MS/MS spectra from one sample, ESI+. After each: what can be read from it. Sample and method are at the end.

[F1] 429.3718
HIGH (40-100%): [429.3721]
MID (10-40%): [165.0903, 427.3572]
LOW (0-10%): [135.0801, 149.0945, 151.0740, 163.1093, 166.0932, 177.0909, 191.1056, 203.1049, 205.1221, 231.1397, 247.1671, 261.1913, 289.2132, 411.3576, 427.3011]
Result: Tentative composition C29H49O2+. (p = 0.54). Observed at 544 s.
Ranked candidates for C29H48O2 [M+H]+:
  Cc1c(C)c2c(c(C)c1O)C=CC(C)(CCCC(C)CCCC(C)CCCC(C)C)O2 (0.30)
  C=C(C)C(CCC(C)CCCC(C)C)CCC1(C)CCc2c(C)c(O)c(C)c(C)c2O1 (0.04)
  other (0.66)

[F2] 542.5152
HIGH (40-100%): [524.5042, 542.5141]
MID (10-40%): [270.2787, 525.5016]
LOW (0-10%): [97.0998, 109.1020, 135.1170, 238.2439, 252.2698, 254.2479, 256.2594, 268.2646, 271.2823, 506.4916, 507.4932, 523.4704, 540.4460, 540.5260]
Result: Likely formula C33H67NO4 ([M+H]+, ion C33H68NO4+). This scan alone may not settle the call. (p = 0.91). Observed at 543 s.

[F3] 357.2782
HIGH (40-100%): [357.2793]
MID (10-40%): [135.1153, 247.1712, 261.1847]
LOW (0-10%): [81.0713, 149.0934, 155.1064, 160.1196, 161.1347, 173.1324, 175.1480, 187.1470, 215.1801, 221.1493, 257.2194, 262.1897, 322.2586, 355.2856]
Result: Fragment formulas: 261.1847 C17H25O2+, 175.1480 C13H19+. Composition C24H37O2+; not identified further. Observed at 545 s.

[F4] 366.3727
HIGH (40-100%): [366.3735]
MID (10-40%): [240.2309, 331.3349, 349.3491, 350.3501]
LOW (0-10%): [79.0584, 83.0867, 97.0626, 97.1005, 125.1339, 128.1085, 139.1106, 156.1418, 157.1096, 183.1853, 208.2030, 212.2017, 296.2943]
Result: Tentative composition C24H48NO+. This scan alone may not settle the call. Observed at 534 s.

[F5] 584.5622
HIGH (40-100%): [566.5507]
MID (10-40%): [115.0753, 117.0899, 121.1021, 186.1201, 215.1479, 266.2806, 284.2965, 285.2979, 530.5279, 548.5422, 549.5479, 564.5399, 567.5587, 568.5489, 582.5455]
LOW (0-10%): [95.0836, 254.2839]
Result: Tentatively the lipid Cer 36:0;O3 (C36H73NO4, [M+H]+). (p = 0.89). Observed at 539 s.

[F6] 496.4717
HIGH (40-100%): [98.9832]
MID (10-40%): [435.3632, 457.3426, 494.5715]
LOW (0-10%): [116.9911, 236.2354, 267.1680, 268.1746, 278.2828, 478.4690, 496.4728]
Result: Composition C31H62NO3+; not identified further. Much of the strong signal is not assigned to this ion. Observed at 535 s.

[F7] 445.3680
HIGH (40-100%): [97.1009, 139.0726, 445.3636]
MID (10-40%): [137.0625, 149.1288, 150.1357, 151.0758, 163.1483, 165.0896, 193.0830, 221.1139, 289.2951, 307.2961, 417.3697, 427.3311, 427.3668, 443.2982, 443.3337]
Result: Tentative composition C29H49O3+. Observed at 537 s.

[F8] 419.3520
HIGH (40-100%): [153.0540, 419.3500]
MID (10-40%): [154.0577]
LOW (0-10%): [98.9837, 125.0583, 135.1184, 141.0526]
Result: Likely formula C27H46O3 ([M+H]+, ion C27H47O3+). This scan alone may not settle the call. (p = 0.76). Observed at 538 s.

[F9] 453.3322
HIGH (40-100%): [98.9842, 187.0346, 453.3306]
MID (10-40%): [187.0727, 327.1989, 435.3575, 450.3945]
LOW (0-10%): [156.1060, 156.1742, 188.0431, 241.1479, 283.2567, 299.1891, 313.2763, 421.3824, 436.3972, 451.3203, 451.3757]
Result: Tentative composition C23H50O6P+. This scan alone may not settle the call. (p = 0.79). Observed at 545 s.
Ranked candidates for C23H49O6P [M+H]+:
  2,3-dihydroxypropyl icosyl hydrogen phosphate, CCCCCCCCCCCCCCCCCCCCOP(=O)(O)OCC(O)CO (0.08)
  CC(C)(CCCCCO)CCCCOCCCCC(C)(C)CCCCOP(=O)(O)O (0.03)
  other (0.89)

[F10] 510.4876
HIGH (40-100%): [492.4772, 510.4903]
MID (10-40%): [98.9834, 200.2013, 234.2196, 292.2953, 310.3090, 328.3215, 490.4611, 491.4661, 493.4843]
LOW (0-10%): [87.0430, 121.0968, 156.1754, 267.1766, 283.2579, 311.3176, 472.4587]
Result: Tentatively the lipid Cer 32:1;O2 (C32H63NO3, [M+H]+). (p = 0.57). Observed at 541 s.

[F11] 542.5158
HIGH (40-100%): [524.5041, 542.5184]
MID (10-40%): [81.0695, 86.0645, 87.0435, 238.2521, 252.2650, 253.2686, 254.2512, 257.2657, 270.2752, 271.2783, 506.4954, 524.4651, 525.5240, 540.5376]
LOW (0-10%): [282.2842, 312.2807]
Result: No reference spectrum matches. No formula scored well. Mass differences fit H2O to 524.5041, 2 H2O to 506.4954. Small ions: 87.0435 C4H7O2+, 81.0695 C6H9+. Observed at 541 s.

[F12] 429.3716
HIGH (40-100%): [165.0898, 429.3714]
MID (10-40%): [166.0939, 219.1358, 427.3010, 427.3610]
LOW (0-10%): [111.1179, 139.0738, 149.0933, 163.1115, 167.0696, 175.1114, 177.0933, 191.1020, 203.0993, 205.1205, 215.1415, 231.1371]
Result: Tentative composition C29H49O2+. Observed at 543 s.

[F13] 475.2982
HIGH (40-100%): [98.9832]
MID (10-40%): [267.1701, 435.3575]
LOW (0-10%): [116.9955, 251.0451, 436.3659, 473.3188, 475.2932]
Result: Tentative composition C28H44O4P+. This scan alone may not settle the call. (p = 0.88). Observed at 540 s.
Ranked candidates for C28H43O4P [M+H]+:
  CC(C)(C)CC(C)(C)c1ccc(OP(=O)(O)Oc2ccc(C(C)(C)CC(C)(C)C)cc2)cc1 (0.12)
  bis(2,4-ditert-butylphenyl) hydrogen phosphate, CC(C)(C)c1ccc(OP(=O)(O)Oc2ccc(C(C)(C)C)cc2C(C)(C)C)c(C(C)(C)C)c1 (0.04)
  other (0.84)

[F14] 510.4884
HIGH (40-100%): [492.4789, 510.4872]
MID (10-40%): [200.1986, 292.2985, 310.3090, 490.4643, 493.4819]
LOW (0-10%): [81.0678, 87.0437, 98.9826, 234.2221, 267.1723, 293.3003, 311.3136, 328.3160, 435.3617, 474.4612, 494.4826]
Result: Likely formula C32H63NO3 ([M+H]+, ion C32H64NO3+). Likely class: Sphingolipids. (p = 0.98). Observed at 541 s.

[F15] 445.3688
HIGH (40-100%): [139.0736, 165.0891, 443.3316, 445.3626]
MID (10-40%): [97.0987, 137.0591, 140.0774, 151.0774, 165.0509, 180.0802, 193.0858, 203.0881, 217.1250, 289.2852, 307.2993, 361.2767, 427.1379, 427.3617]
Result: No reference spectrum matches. No formula scored well. Observed at 535 s.

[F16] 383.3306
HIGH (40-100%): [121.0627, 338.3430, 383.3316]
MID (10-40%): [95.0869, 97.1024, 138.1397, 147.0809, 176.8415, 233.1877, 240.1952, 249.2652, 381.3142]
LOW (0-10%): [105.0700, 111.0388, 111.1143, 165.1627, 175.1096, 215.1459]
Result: Tentative composition C27H43O+. This scan alone may not settle the call. Observed at 540 s.

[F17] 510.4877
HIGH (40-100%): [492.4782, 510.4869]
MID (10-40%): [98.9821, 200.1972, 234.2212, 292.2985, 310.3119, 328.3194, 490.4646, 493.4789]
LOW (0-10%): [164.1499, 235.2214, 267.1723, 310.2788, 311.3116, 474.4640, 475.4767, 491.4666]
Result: Likely formula C32H63NO3 ([M+H]+, ion C32H64NO3+). Observed at 540 s.

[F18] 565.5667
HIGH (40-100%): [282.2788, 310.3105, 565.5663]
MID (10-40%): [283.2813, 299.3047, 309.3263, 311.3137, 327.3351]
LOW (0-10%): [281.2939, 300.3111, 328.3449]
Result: [M+H]+ of C36H72N2O2; probably N-[2-(hexadecanoylamino)ethyl]octadecanamide, CCCCCCCCCCCCCCCCCC(=O)NCCNC(=O)CCCCCCCCCCCCCCC or a near isomer. Likely class: Fatty Acyls. (p = 0.73). Observed at 533 s.
Ranked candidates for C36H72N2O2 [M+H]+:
  N-[2-(hexadecanoylamino)ethyl]octadecanamide, CCCCCCCCCCCCCCCCCC(=O)NCCNC(=O)CCCCCCCCCCCCCCC (0.73)
  other (0.27)

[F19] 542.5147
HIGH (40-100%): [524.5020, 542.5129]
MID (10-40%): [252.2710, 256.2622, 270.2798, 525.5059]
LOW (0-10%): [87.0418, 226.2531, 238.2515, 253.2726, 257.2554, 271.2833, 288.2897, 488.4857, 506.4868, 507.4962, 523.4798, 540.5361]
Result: Likely formula C33H67NO4 ([M+H]+, ion C33H68NO4+). This scan alone may not settle the call. (p = 0.89). Observed at 542 s.

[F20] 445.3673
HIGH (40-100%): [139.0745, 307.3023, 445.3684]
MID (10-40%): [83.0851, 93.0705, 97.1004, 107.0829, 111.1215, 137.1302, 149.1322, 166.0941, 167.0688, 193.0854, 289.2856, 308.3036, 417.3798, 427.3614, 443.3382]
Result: Tentative composition C29H49O3+. Observed at 538 s.

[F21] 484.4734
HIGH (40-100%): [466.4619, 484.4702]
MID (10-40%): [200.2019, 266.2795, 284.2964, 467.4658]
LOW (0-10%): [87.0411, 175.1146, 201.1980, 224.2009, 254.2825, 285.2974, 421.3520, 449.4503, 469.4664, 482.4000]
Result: Likely formula C30H61NO3 ([M+H]+, ion C30H62NO3+). This scan alone may not settle the call. (p = 0.90). Observed at 534 s.

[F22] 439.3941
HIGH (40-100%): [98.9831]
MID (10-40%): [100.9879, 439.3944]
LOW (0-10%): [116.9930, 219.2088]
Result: Composition C31H51O+; not identified further. This scan alone may not settle the call. Much of the strong signal is not assigned to this ion. Observed at 534 s.

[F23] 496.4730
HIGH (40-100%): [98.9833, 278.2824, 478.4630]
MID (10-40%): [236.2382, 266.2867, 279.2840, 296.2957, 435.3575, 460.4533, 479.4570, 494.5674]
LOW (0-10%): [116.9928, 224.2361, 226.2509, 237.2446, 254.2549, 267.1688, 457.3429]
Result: Composition C31H62NO3+; not identified further. Observed at 536 s.

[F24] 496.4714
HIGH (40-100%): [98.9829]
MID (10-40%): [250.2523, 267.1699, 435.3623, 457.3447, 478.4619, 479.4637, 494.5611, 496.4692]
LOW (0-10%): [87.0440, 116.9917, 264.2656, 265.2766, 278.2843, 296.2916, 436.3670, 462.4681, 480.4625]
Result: Assigned ions: 478.4619 C31H60NO2+, 278.2843 C19H36N+, 250.2523 C17H32N+, 87.0440 C4H7O2+. Composition C31H62NO3+; not identified further. Much of the strong signal is not assigned to this ion. Observed at 542 s.

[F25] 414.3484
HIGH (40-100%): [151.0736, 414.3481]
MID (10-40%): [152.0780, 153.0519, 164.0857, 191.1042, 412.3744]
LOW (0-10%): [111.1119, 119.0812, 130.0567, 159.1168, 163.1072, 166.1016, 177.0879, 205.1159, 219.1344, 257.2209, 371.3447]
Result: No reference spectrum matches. No formula scored well. Small ions: 163.1072 C6H15N2O3+, 159.1168 C12H15+, 119.0812 C4H11N2O2+. Observed at 543 s.

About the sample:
Sample origin: Homo sapiens
Instrument: maXis
Preparation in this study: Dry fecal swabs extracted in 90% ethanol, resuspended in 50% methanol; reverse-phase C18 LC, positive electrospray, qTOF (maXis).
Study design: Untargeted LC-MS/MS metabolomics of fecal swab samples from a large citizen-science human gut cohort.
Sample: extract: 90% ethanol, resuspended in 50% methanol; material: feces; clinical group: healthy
Dataset: AmericanGut3K dataset
Keywords: Fecal
